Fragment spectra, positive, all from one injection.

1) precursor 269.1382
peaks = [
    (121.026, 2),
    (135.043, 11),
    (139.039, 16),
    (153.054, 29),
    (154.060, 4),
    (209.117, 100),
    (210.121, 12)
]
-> [M+H]+ of C14H20O5; best candidate, uncertain: CCCCCc1oc(CCC(=O)O)c(C(=O)O)c1C. It comes off at 4.7 min.
Peak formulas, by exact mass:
  135.043 C8H7O2+ loss of C6H14O3
  139.039 C7H7O3+ loss of C7H14O2
  153.054 C8H9O3+ loss of C6H12O2
  209.117 C12H17O3+ loss of C2H4O2
Chance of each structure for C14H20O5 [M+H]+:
  0.53 CCCCCc1oc(CCC(=O)O)c(C(=O)O)c1C
  0.47 something else

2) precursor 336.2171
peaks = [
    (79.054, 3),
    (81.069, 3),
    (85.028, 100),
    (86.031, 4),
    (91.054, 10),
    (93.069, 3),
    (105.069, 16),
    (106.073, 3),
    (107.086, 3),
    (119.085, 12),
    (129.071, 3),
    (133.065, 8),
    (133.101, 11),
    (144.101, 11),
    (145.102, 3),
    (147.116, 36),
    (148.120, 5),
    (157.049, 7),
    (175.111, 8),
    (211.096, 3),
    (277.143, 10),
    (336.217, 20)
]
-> A weak lead: CAR 12:4, C19H29NO4, [M+H]+. It comes off at 4.2 min.
Peak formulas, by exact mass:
  85.028 C4H5O2+
  91.054 C7H7+
  105.069 C8H9+
  119.085 C9H11+
  133.065 C9H9O+
  133.101 C10H13+
  144.101 C7H14NO2+ loss of C12H16O2
  147.116 C11H15+ loss of C8H15NO4
  157.049 C7H9O4+ loss of C12H21N
  175.111 C12H15O+ loss of C7H15NO3
  277.143 C16H21O4+ loss of C3H9N
  336.217 C19H30NO4+ (precursor)

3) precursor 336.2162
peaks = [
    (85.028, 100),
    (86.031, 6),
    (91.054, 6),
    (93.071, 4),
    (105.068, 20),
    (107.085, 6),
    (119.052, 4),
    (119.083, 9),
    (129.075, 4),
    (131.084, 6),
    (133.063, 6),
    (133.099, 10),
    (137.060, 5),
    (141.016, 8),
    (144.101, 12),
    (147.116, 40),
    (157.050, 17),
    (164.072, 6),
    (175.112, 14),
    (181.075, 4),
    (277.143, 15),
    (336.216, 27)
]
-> A weak lead: CAR 12:4, C19H29NO4, [M+H]+. It comes off at 4.2 min.
Peak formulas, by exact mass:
  85.028 C4H5O2+
  91.054 C7H7+
  105.068 C8H9+
  107.085 C8H11+
  133.063 C9H9O+
  137.060 C8H9O2+ loss of C11H21NO2
  144.101 C7H14NO2+ loss of C12H16O2
  147.116 C11H15+ loss of C8H15NO4
  157.050 C10H7NO+•
  277.143 C16H21O4+ loss of C3H9N
  336.216 C19H30NO4+ (precursor)

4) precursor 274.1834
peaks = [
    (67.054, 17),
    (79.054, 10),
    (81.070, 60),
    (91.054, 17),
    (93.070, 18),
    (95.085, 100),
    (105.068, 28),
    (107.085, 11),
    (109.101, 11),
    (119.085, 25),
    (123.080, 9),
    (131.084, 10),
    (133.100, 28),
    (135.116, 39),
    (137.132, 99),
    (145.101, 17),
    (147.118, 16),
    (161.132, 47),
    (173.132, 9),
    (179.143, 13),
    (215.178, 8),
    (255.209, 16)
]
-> Tentative composition C14H28NO2S+. It comes off at 4.8 min.
Peak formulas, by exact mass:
  67.054 C5H7+
  79.054 C6H7+ loss of C8H21NO2S
  81.070 C6H9+ loss of C8H19NO2S
  91.054 C7H7+ loss of C7H21NO2S
  93.070 C7H9+ loss of C7H19NO2S
  95.085 C7H11+ loss of C7H17NO2S
  105.068 C8H9+ loss of C6H19NO2S
  107.085 C8H11+ loss of C6H17NO2S
  109.101 C8H13+ loss of C6H15NO2S
  119.085 C9H11+ loss of C5H17NO2S
  123.080 C8H11O+ loss of C6H17NOS
  131.084 C10H11+ loss of C4H17NO2S
  133.100 C10H13+ loss of C4H15NO2S
  135.116 C10H15+ loss of C4H13NO2S
  137.132 C10H17+ loss of C4H11NO2S
  145.101 C11H13+ loss of C3H15NO2S
  161.132 C12H17+ loss of C2H11NO2S
  173.132 C13H17+ loss of CH11NO2S
  179.143 C12H19O+ loss of C2H9NOS

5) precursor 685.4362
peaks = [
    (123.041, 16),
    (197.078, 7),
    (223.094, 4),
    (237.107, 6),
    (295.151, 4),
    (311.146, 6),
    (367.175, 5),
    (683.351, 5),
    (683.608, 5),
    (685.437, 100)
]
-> Tentative composition C42H63NaO4P+. This ion alone may not settle the call. It comes off at 11.1 min.

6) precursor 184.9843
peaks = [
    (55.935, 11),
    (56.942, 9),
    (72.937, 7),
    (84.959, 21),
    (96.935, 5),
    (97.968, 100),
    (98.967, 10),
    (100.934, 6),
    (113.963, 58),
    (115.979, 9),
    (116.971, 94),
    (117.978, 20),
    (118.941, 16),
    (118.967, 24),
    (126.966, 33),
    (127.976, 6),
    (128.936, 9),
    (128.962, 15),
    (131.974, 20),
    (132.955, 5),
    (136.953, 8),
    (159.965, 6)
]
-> Likely inorganic or metal-containing ion. It comes off at 12.2 min.

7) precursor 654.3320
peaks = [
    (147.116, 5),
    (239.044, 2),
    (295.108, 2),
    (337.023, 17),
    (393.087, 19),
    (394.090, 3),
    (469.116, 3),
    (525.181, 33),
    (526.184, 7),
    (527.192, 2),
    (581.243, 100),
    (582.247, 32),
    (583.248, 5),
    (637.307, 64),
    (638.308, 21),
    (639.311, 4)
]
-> Tentative composition C33H54NO8P2+. The call may need more than this one scan. It comes off at 8.1 min.
Peak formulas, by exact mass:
  147.116 C11H15+
  525.181 C25H35O8P2+ loss of C8H19N
  581.243 C29H43O8P2+ loss of C4H11N
Chance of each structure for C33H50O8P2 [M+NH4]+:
  0.30 CC(C)(C)c1ccc(OP2(=O)OCC3(CO2)COP(=O)(Oc2ccc(C(C)(C)C)cc2C(C)(C)C)OC3)c(C(C)(C)C)c1
  0.70 something else

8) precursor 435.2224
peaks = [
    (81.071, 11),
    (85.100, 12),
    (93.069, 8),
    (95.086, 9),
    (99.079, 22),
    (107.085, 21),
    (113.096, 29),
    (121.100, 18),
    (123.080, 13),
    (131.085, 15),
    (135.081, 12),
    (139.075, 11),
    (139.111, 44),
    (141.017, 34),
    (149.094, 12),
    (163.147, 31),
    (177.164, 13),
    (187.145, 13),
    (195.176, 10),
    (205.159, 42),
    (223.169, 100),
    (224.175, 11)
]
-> Likely formula C20H34O10 ([M+H]+, ion C20H35O10+). It comes off at 4.0 min.
Peak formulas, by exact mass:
  85.100 C6H13+
  93.069 C7H9+
  95.086 C7H11+
  107.085 C8H11+
  113.096 C7H13O+
  121.100 C9H13+
  123.080 C8H11O+
  131.085 C10H11+
  135.081 C9H11O+
  139.075 C8H11O2+
  139.111 C9H15O+
  141.017 C6H5O4+
  149.094 C10H13O+
  163.147 C12H19+
  205.159 C14H21O+
  223.169 C14H23O2+

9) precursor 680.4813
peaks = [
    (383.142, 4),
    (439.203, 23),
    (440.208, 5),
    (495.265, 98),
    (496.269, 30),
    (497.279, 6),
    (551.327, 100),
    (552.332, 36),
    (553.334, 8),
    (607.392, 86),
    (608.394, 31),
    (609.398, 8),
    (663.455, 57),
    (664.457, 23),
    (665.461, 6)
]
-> [M+NH4]+ of C42H63O4P, probably Tris(2,4-di-tert-butylphenyl)phosphate, CC(C)(C)c1ccc(OP(=O)(Oc2ccc(C(C)(C)C)cc2C(C)(C)C)Oc2ccc(C(C)(C)C)cc2C(C)(C)C)c(C(C)(C)C)c1. It comes off at 10.9 min.
Peak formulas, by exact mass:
  439.203 C26H32O4P+
  495.265 C30H40O4P+ loss of C12H27N
  497.279 C30H42O4P+ loss of C12H25N
  551.327 C34H48O4P+ loss of C8H19N
  607.392 C38H56O4P+ loss of C4H11N
Chance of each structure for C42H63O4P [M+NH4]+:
  0.80 Tris(2,4-di-tert-butylphenyl)phosphate, CC(C)(C)c1ccc(OP(=O)(Oc2ccc(C(C)(C)C)cc2C(C)(C)C)Oc2ccc(C(C)(C)C)cc2C(C)(C)C)c(C(C)(C)C)c1
  0.20 something else

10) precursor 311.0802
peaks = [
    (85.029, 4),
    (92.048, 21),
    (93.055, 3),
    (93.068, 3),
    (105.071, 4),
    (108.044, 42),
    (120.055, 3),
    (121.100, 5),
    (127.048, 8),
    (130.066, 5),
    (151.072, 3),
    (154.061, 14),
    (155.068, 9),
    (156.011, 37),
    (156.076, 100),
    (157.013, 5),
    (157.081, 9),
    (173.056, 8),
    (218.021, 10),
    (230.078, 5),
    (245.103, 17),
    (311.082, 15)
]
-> [M+H]+ of C12H14N4O4S, probably Sulfadimethoxine, COc1cc(NS(=O)(=O)c2ccc(N)cc2)nc(OC)n1. Class: Benzene and substituted derivatives. It comes off at 3.8 min.
Peak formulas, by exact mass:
  85.029 C4H5O2+
  92.048 C6H6N+ (piece *c1ccc(N)cc1)
  108.044 C6H6NO+
  121.100 C9H13+ loss of C3H2N4O4S
  154.061 C6H8N3O2+ (piece *Nc1cc(OC)nc(OC)n1)
  156.011 C6H6NO2S+ (piece *S(=O)(=O)c1ccc(N)cc1)
  156.076 C6H10N3O2+ (piece *Nc1cc(OC)nc(OC)n1)
  218.021 C6H8N3O4S+ (piece *S(=O)(=O)Nc1cc(OC)nc(OC)n1)
  245.103 C12H13N4O2+ loss of H2O2S
  311.082 C12H15N4O4S+ (precursor)
Chance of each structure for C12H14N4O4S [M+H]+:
  0.77 Sulfadimethoxine, COc1cc(NS(=O)(=O)c2ccc(N)cc2)nc(OC)n1
  0.09 sulphamoprine, COc1cc(OC)nc(NS(=O)(=O)c2ccc(N)cc2)n1
  0.05 Sulfadoxine, COc1ncnc(NS(=O)(=O)c2ccc(N)cc2)c1OC
  0.09 something else

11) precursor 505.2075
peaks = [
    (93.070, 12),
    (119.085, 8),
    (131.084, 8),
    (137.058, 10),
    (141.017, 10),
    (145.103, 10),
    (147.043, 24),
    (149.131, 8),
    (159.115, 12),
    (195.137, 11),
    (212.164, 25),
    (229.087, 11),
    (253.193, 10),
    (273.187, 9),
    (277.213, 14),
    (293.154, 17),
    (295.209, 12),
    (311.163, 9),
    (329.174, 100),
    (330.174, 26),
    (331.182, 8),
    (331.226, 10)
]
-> Likely formula C26H32O10 ([M+H]+, ion C26H33O10+). A better scan would help confirm this. It comes off at 3.9 min.
Peak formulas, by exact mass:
  93.070 C7H9+
  119.085 C9H11+
  131.084 C10H11+
  141.017 C6H5O4+
  147.043 C9H7O2+
  149.131 C11H17+
  159.115 C12H15+
  195.137 C12H19O2+
  253.193 C19H25+
  277.213 C18H29O2+
  311.163 C20H23O3+ loss of C6H10O7
  329.174 C20H25O4+ loss of C6H8O6

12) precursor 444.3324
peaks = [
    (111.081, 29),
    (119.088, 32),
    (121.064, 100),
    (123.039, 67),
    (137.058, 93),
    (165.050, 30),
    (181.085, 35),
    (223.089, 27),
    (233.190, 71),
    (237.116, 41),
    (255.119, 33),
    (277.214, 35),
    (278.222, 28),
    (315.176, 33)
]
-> The ion is C24H46NO6+. A better scan would help confirm this. It comes off at 10.6 min.

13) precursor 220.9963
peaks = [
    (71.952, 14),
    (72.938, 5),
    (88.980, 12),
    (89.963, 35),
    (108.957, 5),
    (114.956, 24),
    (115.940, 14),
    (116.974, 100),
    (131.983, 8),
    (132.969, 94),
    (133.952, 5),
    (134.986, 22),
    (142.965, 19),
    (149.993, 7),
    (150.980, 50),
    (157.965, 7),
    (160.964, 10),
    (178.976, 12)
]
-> Likely inorganic or metal-containing ion. It comes off at 12.3 min.

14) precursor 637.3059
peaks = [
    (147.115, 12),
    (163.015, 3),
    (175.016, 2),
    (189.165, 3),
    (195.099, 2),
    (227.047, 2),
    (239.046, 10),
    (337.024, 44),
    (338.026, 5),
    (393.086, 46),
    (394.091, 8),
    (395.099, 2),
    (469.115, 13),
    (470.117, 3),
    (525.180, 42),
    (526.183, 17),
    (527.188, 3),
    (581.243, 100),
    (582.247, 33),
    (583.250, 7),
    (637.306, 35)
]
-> Tentative composition C33H51O8P2+. It comes off at 8.2 min.
Peak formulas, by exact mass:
  239.046 C11H12O4P+
  393.086 C15H23O8P2+
  469.115 C21H27O8P2+ loss of C12H24
  525.180 C25H35O8P2+ loss of C8H16
  581.243 C29H43O8P2+ loss of C4H8
  637.306 C33H51O8P2+ (precursor)
Chance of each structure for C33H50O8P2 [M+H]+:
  0.47 CC(C)(C)c1ccc(OP2(=O)OCC3(CO2)COP(=O)(Oc2ccc(C(C)(C)C)cc2C(C)(C)C)OC3)c(C(C)(C)C)c1
  0.53 something else

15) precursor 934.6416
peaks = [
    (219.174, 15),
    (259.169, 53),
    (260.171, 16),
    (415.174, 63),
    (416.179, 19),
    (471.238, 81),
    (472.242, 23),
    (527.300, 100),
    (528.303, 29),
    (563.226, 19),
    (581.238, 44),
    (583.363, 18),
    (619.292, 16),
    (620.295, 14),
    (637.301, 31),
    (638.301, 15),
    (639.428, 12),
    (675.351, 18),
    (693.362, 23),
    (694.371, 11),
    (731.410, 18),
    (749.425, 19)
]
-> Tentative composition C56H88NO10+. A better scan would help confirm this. It comes off at 9.4 min.
Peak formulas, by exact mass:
  219.174 C15H23O+
  259.169 C17H23O2+
  415.174 C23H27O7+
  581.238 C32H37O10+
  620.295 C36H44O9+•
  637.301 C36H45O10+
  693.362 C40H53O10+
  694.371 C40H54O10+•
  749.425 C44H61O10+ loss of C12H27N

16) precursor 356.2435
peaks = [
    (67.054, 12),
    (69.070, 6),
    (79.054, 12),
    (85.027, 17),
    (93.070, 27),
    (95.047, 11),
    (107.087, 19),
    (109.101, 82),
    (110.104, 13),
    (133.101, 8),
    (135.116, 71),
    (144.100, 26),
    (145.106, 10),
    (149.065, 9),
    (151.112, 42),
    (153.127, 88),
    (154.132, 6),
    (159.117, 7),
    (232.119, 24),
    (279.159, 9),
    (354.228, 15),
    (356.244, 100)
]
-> Formula candidates: C19H34NO5+, score 0.71. If C19H34NO5+: assigned ions: 279.159 C16H23O4+, 159.117 C12H15+, 153.127 C10H17O+, 151.112 C10H15O+, 144.100 C7H14NO2+, 135.116 C10H15+, 133.101 C10H13+, 109.101 C8H13+, 93.070 C7H9+, 85.027 C4H5O2+, 79.054 C6H7+, 69.070 C5H9+, 67.054 C5H7+. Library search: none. It comes off at 4.3 min.

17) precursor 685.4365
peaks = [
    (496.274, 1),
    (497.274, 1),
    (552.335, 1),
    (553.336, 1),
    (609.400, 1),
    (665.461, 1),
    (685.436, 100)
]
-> [M+Na]+ of C42H63O4P, probably Tris(2,4-di-tert-butylphenyl)phosphate, CC(C)(C)c1ccc(OP(=O)(Oc2ccc(C(C)(C)C)cc2C(C)(C)C)Oc2ccc(C(C)(C)C)cc2C(C)(C)C)c(C(C)(C)C)c1. This ion alone may not settle the call. It comes off at 10.9 min.
Peak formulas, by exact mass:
  496.274 C30H41O4P+•
  497.274 C28H43NaO4P+ loss of C14H20
  553.336 C32H51NaO4P+ loss of C10H12
  685.436 C42H63NaO4P+ (precursor)

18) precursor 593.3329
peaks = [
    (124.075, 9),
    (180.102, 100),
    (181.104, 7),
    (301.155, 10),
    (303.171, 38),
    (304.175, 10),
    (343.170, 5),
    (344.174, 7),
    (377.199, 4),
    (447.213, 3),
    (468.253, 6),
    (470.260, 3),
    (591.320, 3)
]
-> [M+H]+ of C33H44N4O6; best candidate, uncertain: Urobilinogen, CCC1=C(C)C(Cc2[nH]c(Cc3[nH]c(CC4NC(=O)C(C)=C4CC)c(C)c3CCC(=O)O)c(CCC(=O)O)c2C)NC1=O. It comes off at 5.3 min.
Peak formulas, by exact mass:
  124.075 C7H10NO+
  180.102 C10H14NO2+
  301.155 C17H21N2O3+
  343.170 C24H23O2+
  344.174 C22H22N3O+
  468.253 C31H34NO3+ loss of C2H11N3O3
Chance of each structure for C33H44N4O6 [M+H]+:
  0.64 Urobilinogen, CCC1=C(C)C(Cc2[nH]c(Cc3[nH]c(CC4NC(=O)C(C)=C4CC)c(C)c3CCC(=O)O)c(CCC(=O)O)c2C)NC1=O
  0.06 CCC1=C(C)C(Cc2[nH]c(Cc3[nH]c(CC4NC(=O)C(CC)=C4C)c(C)c3CCC(=O)O)c(CCC(=O)O)c2C)NC1=O
  0.30 something else

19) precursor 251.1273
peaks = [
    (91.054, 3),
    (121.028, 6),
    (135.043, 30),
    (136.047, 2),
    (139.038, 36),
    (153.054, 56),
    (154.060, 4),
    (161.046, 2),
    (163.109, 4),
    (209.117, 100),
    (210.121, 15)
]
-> Likely formula C14H18O4 ([M+H]+, ion C14H19O4+). It comes off at 4.7 min.
Peak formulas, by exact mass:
  121.028 C7H5O2+ loss of C7H14O2
  135.043 C8H7O2+ loss of C6H12O2
  139.038 C7H7O3+ loss of C7H12O
  153.054 C8H9O3+ loss of C6H10O
  209.117 C12H17O3+ loss of C2H2O

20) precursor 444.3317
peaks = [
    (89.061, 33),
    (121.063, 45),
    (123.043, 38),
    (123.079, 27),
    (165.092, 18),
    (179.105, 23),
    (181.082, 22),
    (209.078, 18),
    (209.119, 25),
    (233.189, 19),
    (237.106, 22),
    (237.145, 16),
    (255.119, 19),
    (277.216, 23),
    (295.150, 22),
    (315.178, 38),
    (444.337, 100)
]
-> The ion is C24H46NO6+. A better scan would help confirm this. It comes off at 10.6 min.
Peak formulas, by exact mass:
  121.063 C8H9O+
  123.043 C7H7O2+
  123.079 C8H11O+
  179.105 C11H15O2+
  209.119 C15H15N+•
  233.189 C16H25O+
  315.178 C16H27O6+ loss of C8H19N

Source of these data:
Source: Homo sapiens
Acquired on: maXis
Treatment: shipping simulation
Material: urine
Title: Urine Storage Study 5.16.22
